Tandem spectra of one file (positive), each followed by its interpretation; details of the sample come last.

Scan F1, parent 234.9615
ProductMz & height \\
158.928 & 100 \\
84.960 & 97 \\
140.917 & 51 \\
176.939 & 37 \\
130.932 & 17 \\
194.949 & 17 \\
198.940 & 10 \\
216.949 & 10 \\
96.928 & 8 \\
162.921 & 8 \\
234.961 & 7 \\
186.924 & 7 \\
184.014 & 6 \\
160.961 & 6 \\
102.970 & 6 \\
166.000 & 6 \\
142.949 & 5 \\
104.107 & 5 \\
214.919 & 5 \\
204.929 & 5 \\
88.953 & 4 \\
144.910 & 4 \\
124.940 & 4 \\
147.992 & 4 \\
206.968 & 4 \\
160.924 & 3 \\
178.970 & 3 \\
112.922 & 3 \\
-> Likely inorganic or metal-containing ion. (p = 0.80). Eluted at 13 s.

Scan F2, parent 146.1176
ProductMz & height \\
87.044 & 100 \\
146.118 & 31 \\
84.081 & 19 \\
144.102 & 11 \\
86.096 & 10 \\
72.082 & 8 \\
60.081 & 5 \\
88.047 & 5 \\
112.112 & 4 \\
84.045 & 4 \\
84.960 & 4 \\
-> [M]+ of C7H16NO2; best candidate, uncertain: Acetylcholine, CC(=O)OCC[N+](C)(C)C. (p = 0.56). Eluted at 15 s.
Chance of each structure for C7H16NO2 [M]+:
  0.56 Acetylcholine, CC(=O)OCC[N+](C)(C)C
  0.09 Deoxycarnitine, C[N+](C)(C)CCCC(=O)O
  0.35 none of these
Peak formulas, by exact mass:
  60.081: C3H10N+ loss of C4H6O2
  72.082: C4H10N+ loss of C3H6O2
  84.081: C5H10N+ loss of C2H6O2
  86.096: C5H12N+ loss of C2H4O2
  87.044: C4H7O2+ loss of C3H9N
  146.118: C7H16NO2+ precursor

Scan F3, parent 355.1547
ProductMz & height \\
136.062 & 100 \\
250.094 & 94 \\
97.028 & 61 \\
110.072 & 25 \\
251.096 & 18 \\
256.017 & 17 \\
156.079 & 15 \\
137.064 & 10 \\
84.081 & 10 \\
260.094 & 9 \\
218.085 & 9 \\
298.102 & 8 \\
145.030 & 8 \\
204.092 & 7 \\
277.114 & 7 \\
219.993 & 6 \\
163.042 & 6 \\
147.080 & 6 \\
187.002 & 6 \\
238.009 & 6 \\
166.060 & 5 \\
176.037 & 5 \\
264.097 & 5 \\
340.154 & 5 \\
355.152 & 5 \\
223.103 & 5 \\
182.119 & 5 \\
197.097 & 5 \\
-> Likely S-Adenosylmethioninamine, C[S+](CCCN)CC1OC(n2cnc3c(N)ncnc32)C(O)C1O (C14H23N6O3S, [M]+). Likely class: 5'-deoxyribonucleosides. (p = 0.77). Eluted at 19 s.
Chance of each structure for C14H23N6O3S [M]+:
  0.77 S-Adenosylmethioninamine, C[S+](CCCN)CC1OC(n2cnc3c(N)ncnc32)C(O)C1O
  0.23 none of these
Peak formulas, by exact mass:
  84.081: C5H10N+
  97.028: C5H5O2+
  110.072: C5H8N3+
  136.062: C5H6N5+ protonated adenine
  147.080: C10H11O+
  163.042: C6H11O3S+
  204.092: C6H14N5OS+
  218.085: C9H16NO3S+
  250.094: C10H12N5O3+ (piece *CC1OC(n2cnc3c(N)ncnc32)C(O)C1O)
  355.152: C14H23N6O3S+ precursor

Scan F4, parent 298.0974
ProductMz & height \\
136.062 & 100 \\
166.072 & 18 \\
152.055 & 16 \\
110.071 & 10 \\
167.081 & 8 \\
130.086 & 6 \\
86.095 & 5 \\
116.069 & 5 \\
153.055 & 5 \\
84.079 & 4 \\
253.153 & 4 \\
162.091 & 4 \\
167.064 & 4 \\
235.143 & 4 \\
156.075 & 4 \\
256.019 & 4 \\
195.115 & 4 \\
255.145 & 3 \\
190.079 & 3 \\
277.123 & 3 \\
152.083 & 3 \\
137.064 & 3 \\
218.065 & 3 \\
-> Tentative composition C11H16N5O3S+. (p = 0.66). Eluted at 20 s.
Chance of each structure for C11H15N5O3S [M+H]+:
  0.11 5'-methylthioadenosine, CSCC1OC(n2cnc3c(N)ncnc32)C(O)C1O
  0.05 CSC1C(O)C(CO)OC1n1cnc2c(N)ncnc21
  0.84 none of these
Peak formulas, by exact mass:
  110.071: C5H8N3+
  130.086: C6H12NO2+
  136.062: C5H6N5+
  153.055: C8H9O3+
  166.072: C6H8N5O+
  167.081: C8H11N2O2+

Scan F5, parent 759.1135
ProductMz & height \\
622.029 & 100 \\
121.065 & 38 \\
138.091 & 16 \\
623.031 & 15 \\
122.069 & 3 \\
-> Low-mass fragments fit 138.091 C8H12NO+, 121.065 C8H9O+. No formula scored well. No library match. Eluted at 23 s.

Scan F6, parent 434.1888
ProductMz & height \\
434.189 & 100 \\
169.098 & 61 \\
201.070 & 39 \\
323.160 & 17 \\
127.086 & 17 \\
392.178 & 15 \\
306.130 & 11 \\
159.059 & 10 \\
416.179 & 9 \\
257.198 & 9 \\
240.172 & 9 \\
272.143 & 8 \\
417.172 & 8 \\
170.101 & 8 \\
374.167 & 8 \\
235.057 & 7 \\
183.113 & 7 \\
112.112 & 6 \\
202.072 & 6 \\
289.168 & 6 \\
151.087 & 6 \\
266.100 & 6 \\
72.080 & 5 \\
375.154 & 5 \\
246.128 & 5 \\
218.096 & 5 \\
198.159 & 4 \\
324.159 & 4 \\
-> Likely formula C17H31N5O4S2 ([M+H]+, ion C17H32N5O4S2+). Likely class: Carboxylic acids and derivatives. (p = 0.85). Eluted at 30 s.
Peak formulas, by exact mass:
  112.112: C7H14N+
  127.086: C6H11N2O+
  151.087: C8H11N2O+
  159.059: C6H11N2OS+
  169.098: C8H13N2O2+
  183.113: C9H15N2O2+
  240.172: C12H22N3O2+
  246.128: C10H20N3O2S+
  257.198: C12H25N4O2+
  266.100: C9H20N3O2S2+
  272.143: C12H22N3O2S+
  306.130: C12H24N3O2S2+
  374.167: C15H28N5O2S2+ loss of C2H4O2
  392.178: C15H30N5O3S2+ loss of C2H2O
  416.179: C17H30N5O3S2+ loss of H2O
  434.189: C17H32N5O4S2+ precursor

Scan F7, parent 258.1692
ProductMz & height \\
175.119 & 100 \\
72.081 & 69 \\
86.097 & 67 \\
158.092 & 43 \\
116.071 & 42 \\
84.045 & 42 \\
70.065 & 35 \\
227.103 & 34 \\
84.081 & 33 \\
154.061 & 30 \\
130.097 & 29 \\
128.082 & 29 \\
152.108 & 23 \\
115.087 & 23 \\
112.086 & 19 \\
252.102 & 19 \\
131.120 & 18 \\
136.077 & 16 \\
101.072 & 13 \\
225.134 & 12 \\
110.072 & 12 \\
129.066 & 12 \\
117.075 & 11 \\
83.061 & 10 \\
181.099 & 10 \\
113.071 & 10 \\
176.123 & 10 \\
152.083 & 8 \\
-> Low-mass fragments fit 152.108 C9H14NO+, 116.071 C5H10NO2+, 86.097 C5H12N+, 84.081 C5H10N+, 84.045 C4H6NO+, 72.081 C4H10N+, 70.065 C4H8N+. No formula scored well. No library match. Eluted at 32 s.

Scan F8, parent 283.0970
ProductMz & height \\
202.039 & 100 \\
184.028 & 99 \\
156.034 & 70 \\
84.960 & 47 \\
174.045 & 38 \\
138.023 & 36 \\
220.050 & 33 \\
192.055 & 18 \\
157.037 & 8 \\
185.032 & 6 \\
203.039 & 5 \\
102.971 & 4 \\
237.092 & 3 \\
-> Likely calcium adduct ion: CaC11H19N2O4+. (p = 0.78). Eluted at 37 s.

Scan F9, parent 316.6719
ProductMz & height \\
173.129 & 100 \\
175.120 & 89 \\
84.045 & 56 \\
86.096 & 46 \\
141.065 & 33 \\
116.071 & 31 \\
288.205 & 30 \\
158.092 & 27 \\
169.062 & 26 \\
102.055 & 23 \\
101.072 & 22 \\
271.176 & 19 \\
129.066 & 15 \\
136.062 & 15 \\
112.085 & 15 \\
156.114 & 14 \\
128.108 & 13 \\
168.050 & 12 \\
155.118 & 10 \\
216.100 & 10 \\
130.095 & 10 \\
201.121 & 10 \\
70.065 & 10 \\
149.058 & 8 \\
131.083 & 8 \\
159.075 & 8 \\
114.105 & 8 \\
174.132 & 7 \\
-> Low-mass fragments fit 102.055 C4H8NO2+, 86.096 C5H12N+, 84.045 C4H6NO+, 70.065 C4H8N+. No formula scored well. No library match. Eluted at 43 s.

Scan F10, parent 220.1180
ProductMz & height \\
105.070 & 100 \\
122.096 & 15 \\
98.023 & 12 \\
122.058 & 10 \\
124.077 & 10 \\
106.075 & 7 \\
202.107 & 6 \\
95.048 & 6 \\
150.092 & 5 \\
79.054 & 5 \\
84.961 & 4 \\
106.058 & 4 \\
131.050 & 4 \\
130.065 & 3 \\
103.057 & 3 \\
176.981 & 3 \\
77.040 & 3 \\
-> Likely pantothenic acid, CC(C)(CO)C(O)C(=O)NCCC(=O)O (C9H17NO5, [M+H]+). (p = 0.77). Eluted at 47 s.
Chance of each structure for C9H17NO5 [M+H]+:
  0.77 pantothenic acid, CC(C)(CO)C(O)C(=O)NCCC(=O)O
  0.23 none of these
Peak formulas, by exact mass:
  79.054: C6H7+
  95.048: C6H7O+
  98.023: C4H4NO2+
  105.070: C8H9+
  122.096: C8H12N+ loss of CH6O5
  124.077: C7H10NO+ loss of C2H8O4
  202.107: C9H16NO4+ loss of H2O

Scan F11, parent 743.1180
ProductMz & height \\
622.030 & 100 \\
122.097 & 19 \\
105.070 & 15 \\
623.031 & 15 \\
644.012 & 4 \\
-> Low-mass fragments fit 122.097 C8H12N+, 105.070 C8H9+. No formula scored well. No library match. Eluted at 50 s.

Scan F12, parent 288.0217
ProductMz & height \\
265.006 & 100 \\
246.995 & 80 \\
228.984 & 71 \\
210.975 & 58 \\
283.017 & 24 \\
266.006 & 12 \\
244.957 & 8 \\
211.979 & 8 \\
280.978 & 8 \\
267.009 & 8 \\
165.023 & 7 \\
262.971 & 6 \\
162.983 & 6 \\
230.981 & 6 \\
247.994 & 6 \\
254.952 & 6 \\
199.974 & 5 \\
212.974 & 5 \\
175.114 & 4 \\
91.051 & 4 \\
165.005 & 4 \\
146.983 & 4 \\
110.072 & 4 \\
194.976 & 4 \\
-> Likely metal adduct ion. (p = 0.62). Eluted at 63 s.

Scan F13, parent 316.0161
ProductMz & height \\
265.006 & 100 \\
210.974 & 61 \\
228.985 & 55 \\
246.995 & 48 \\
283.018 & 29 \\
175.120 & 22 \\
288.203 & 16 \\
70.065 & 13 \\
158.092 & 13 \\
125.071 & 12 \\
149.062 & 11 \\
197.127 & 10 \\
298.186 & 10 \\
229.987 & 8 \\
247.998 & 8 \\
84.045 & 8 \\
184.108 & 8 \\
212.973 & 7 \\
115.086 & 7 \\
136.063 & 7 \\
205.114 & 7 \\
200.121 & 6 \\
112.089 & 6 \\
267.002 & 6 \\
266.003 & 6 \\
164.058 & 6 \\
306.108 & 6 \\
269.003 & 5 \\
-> Low-mass fragments fit 70.065 C4H8N+. No formula scored well. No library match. Eluted at 63 s.

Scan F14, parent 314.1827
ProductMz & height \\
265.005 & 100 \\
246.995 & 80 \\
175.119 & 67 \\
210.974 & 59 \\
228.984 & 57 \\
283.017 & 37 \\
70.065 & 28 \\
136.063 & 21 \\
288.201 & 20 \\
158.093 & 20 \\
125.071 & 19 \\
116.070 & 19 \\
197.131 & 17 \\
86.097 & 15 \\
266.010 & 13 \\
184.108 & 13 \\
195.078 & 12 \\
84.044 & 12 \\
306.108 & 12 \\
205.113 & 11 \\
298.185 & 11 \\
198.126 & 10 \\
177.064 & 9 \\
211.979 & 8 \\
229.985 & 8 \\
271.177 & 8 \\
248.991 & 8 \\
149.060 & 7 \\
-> Low-mass fragments fit 116.070 C5H10NO2+, 86.097 C5H12N+, 84.044 C4H6NO+, 70.065 C4H8N+. No formula scored well. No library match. Eluted at 64 s.

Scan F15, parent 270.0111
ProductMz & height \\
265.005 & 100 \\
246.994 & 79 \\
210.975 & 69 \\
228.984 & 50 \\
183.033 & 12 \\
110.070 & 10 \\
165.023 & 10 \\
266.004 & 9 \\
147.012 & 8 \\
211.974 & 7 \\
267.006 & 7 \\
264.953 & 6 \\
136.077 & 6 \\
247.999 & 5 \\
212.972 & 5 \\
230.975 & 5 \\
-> Likely metal adduct ion. (p = 0.77). Eluted at 65 s.

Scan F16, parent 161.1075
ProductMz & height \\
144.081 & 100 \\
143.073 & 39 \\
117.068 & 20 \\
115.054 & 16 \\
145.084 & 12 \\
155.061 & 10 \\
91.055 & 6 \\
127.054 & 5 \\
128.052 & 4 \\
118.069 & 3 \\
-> Likely Tryptamine, NCCc1c[nH]c2ccccc12 (C10H12N2, [M+H]+). Likely class: Indoles and derivatives. (p = 0.83). Eluted at 92 s.
Chance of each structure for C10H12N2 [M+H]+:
  0.83 Tryptamine, NCCc1c[nH]c2ccccc12
  0.17 none of these
Peak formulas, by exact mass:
  91.055: C7H7+ loss of C3H6N2
  115.054: C9H7+ loss of CH6N2
  143.073: C10H9N+•
  144.081: C10H10N+ loss of NH3

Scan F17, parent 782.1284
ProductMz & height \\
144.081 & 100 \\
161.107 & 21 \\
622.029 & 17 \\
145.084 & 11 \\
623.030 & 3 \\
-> Low-mass fragments fit 161.107 C10H13N2+, 144.081 C10H10N+. No formula scored well. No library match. Eluted at 92 s.

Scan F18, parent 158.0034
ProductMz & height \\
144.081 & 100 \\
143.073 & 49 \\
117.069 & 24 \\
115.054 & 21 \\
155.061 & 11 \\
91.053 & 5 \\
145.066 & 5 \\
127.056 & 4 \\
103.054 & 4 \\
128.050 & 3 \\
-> No formula scored well. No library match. Eluted at 93 s.

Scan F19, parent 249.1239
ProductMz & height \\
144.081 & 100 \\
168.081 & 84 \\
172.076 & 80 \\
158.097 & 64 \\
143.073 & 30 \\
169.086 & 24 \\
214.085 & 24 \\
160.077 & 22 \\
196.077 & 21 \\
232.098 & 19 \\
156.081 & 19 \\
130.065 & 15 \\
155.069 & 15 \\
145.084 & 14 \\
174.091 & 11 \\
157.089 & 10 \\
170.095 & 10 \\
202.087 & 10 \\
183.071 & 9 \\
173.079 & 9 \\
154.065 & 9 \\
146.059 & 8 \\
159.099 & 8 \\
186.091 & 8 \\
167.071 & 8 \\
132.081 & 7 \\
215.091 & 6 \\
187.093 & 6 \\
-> Likely formula C13H16N2O3 ([M+H]+, ion C13H17N2O3+). (p = 0.82). Eluted at 95 s.
Chance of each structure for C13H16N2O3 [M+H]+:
  0.26 2-amino-3-[2-(2-hydroxyethyl)-1H-indol-3-yl]propanoic acid, NC(Cc1c(CCO)[nH]c2ccccc12)C(=O)O
  0.06 NC(CC12COCC1Nc1ccccc12)C(=O)O
  0.04 NC(CC12CCOC1Nc1ccccc12)C(=O)O
  0.04 NC(CC12OCCC1Nc1ccccc12)C(=O)O
  0.60 none of these
Peak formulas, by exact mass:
  130.065: C9H8N+
  132.081: C9H10N+
  143.073: C10H9N+•
  144.081: C10H10N+
  146.059: C9H8NO+
  154.065: C11H8N+ loss of C2H9NO3
  156.081: C11H10N+ loss of C2H7NO3
  157.089: C11H11N+•
  158.097: C11H12N+ loss of C2H5NO3
  160.077: C10H10NO+ loss of C3H7NO2
  167.071: C9H11O3+ loss of C4H6N2
  168.081: C12H10N+ loss of CH7NO3
  172.076: C11H10NO+ loss of C2H7NO2
  174.091: C11H12NO+ loss of C2H5NO2
  186.091: C12H12NO+ loss of CH5NO2
  202.087: C12H12NO2+ loss of CH5NO

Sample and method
Sample origin: Acinonyx jubatus
MS platform: maXis
Study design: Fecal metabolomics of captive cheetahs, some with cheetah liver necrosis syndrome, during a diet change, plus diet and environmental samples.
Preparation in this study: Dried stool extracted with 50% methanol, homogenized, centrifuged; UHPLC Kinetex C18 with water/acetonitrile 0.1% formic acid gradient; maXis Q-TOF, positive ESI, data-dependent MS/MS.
Treatment: Special Beef diet
Health: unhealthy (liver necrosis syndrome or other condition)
Material: feces
Data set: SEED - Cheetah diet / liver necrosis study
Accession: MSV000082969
